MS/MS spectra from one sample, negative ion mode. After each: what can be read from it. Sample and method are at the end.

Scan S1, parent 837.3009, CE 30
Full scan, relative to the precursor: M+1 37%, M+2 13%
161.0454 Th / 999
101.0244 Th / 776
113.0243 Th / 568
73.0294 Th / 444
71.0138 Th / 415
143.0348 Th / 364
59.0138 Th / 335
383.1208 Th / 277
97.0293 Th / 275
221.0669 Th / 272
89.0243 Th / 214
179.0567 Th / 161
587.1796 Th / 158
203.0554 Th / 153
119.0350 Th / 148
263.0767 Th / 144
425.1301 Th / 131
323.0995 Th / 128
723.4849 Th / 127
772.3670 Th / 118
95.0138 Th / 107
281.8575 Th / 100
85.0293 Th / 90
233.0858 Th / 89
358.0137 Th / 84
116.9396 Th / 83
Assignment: Unassigned. RT = 243 s

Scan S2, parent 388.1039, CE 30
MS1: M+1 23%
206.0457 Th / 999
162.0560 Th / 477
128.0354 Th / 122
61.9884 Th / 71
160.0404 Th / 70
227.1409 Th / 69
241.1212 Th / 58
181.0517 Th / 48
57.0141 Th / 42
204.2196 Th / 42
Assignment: Best ion formula, uncertain: C19H18NO8-. Confidence 0.80. RT = 274 s.
Peak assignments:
128.0354 C5H6NO3-
160.0404 C9H6NO2-
162.0560 C9H8NO2-
206.0457 C10H8NO4-

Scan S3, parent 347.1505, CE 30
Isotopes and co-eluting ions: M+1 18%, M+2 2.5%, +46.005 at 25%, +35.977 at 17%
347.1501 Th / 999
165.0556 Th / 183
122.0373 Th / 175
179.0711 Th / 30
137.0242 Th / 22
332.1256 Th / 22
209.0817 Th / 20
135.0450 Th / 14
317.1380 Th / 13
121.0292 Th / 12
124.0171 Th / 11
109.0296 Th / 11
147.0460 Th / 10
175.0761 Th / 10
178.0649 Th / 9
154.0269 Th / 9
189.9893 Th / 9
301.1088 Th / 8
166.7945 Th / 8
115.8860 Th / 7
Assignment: [M-H]- of C19H24O6; a weak lead is COc1cc(CC(CO)C(CO)Cc2ccc(O)c(O)c2)ccc1O or something close to it. Likely class: Dibenzylbutane lignans. Confidence 0.52. RT = 460 s.
Peak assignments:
109.0296 C6H5O2-
121.0292 C7H5O2-
122.0373 C7H6O2-•
135.0450 C8H7O2-
137.0242 C7H5O3-
147.0460 C9H7O2-
165.0556 C9H9O3-
175.0761 C11H11O2-
179.0711 C10H11O3-
209.0817 C11H13O4-
301.1088 C17H17O5- (C2H6O lost)
317.1380 C18H21O5- (CH2O lost)
332.1256 C18H20O6-•
347.1501 C19H23O6- precursor
Possible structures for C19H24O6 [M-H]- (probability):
COc1cc(CC(CO)C(CO)Cc2ccc(O)c(O)c2)ccc1O (0.42)
COc1ccc(CC(CO)C(CO)Cc2ccc(O)c(O)c2)cc1O (in silico) (0.05)
other (0.53)

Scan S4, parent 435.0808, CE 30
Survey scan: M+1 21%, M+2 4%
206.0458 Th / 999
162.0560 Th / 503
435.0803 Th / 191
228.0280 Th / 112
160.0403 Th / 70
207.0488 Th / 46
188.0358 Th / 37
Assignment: Best ion formula, uncertain: C20H16N2NaO8-. Another ion of the same compound would help confirm this. Confidence 0.74. RT = 319 s.
Peak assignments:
160.0403 C9H6NO2-
162.0560 C9H8NO2-
206.0458 C10H8NO4-
228.0280 C10H7NNaO4-
435.0803 C20H16N2NaO8- precursor

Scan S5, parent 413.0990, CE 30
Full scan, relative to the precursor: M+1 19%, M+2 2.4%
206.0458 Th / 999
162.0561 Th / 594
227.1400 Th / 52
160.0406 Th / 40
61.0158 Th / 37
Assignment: Best ion formula, uncertain: C20H17N2O8-. Confidence 0.75. RT = 311 s.
Peak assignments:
162.0561 C9H8NO2-
206.0458 C10H8NO4-

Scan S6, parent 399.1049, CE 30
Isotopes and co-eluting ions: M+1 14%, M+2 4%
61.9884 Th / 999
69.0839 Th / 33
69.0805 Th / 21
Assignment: Tentative formulas, best first: C16H19N2O10- (74% of fragment height). RT = 289 s

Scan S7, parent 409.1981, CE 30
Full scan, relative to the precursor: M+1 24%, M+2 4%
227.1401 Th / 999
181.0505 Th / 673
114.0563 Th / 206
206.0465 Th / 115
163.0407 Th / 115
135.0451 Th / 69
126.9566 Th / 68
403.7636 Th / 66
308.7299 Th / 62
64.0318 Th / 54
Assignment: Tentative formulas, best first: C20H29N2O7- (82% of fragment height). Top candidate: [M-H]- of C20H30N2O7. If C20H29N2O7-: fragments: 227.1401 C11H19N2O3-, 206.0465 C10H8NO4-, 181.0505 C9H9O4-, 163.0407 C9H7O3-, 135.0451 C8H7O2-, 114.0563 C5H8NO2-. RT = 274 s

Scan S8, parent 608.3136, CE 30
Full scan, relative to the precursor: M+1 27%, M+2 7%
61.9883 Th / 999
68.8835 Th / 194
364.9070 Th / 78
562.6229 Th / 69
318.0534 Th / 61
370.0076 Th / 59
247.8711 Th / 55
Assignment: Tentative formulas, best first: C37H42N3O5- (46% of fragment height). RT = 420 s

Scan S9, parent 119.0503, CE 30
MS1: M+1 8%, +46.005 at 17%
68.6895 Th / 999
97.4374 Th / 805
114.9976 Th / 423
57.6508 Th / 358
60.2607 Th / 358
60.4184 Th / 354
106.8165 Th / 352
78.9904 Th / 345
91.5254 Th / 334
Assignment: Best ion formula, uncertain: C8H7O-. This scan alone may not settle the call. Some main peaks are unassigned, so the spectrum may be mixed. RT = 400 s

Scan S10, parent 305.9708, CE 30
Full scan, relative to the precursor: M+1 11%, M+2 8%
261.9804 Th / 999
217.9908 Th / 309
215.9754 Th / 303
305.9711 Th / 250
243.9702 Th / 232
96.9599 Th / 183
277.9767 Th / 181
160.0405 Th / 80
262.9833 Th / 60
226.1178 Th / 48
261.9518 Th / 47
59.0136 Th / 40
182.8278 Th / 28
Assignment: Reads as inorganic or metal-containing ion. Confidence 0.80. RT = 320 s

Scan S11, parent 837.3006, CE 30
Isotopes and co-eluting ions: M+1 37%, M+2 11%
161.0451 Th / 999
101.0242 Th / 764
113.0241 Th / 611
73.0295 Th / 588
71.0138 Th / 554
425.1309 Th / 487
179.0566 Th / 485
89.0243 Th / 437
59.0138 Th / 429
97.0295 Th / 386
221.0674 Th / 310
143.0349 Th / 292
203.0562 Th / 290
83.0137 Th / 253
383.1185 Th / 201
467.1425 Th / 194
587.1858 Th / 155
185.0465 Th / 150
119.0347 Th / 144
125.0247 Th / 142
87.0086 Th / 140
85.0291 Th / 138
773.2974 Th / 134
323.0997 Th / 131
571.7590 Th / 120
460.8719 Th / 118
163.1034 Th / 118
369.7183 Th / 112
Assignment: Unknown. RT = 285 s

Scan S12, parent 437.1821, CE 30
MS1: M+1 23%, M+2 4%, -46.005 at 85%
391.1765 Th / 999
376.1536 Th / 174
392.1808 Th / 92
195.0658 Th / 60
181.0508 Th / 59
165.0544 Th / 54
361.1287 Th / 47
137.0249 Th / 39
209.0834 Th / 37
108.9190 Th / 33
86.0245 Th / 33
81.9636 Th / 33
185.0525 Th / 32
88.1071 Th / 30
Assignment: Best ion formula, uncertain: C22H29O9-. Confidence 0.75. RT = 494 s.
Peak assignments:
181.0508 C9H9O4-
195.0658 C10H11O4-
361.1287 C19H21O7- (C3H8O2 lost)
376.1536 C20H24O7-•
391.1765 C21H27O7- (CH2O2 lost)

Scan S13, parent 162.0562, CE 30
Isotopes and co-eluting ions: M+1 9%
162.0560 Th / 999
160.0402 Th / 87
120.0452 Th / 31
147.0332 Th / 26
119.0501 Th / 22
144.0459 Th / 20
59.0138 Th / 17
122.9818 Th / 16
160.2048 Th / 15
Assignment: Ion formula C9H8NO2-; adduct and structure open. RT = 309 s

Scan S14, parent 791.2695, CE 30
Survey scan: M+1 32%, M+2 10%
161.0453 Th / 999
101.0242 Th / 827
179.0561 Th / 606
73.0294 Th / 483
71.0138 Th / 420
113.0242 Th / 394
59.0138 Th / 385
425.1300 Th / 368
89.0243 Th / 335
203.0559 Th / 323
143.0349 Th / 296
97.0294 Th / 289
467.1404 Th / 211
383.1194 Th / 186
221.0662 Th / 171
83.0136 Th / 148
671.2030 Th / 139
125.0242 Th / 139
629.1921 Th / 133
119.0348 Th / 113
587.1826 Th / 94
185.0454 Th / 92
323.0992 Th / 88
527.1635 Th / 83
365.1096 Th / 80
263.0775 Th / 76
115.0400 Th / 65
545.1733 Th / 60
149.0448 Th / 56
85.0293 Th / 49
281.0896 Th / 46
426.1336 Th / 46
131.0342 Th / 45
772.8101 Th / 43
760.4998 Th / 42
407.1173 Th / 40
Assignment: Not annotated. RT = 285 s

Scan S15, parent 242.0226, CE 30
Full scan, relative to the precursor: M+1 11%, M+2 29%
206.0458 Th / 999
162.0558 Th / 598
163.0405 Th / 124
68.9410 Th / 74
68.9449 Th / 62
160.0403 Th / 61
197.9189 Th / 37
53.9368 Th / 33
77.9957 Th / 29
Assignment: C10H9ClNO4-; most likely C10H10ClNO4 as [M-H]-. No structure assigned. Confidence 0.89. RT = 320 s.
Peak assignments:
160.0403 C9H6NO2- (CH3ClO2 lost)
162.0558 C9H8NO2- (CHClO2 lost)
163.0405 C9H7O3- (CH2ClNO lost)
206.0458 C10H8NO4- (HCl lost)

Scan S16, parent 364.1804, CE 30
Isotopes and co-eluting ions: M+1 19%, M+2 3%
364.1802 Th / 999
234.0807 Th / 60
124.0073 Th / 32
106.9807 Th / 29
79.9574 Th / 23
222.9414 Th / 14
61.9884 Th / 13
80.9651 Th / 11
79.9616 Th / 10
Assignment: Tentative formulas, best first: C16H30NO6S- (82% of fragment height). If C16H30NO6S-: peaks explained: 234.0807 C9H16NO4S-, 124.0073 C2H6NO3S-, 106.9807 C2H3O3S-, 80.9651 HO3S-. RT = 517 s

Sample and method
Mass spectrometer: Thermo Scientific Q Exactive Plus
